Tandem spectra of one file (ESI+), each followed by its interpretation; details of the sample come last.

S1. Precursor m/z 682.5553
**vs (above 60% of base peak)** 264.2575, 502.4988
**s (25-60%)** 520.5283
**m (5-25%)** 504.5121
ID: Reads as inorganic or metal-containing ion. Estimated probability 0.80. Retention 2312 s.

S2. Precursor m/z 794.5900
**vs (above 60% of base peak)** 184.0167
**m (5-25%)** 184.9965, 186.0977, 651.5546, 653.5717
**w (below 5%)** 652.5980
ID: Best ion formula, uncertain: C46H83NO7P+. What was isolated is the M+2 isotope of that ion. Retention 2324 s.

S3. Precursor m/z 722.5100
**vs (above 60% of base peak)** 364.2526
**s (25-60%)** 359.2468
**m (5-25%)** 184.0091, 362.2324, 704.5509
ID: Best ion formula, uncertain: C41H73NO7P+. Retention 2327 s.

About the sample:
Source: Homo sapiens
Mass spectrometer: LTQ Orbitrap Velos
Preparation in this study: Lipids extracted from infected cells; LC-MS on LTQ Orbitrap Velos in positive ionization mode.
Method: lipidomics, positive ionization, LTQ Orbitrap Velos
Treatment: icSARS-CoV delta ORF6 mutant infection
Material: cells
Dose: MOI 5
Time: 48 h post-infection
Strain: 2B4
Study: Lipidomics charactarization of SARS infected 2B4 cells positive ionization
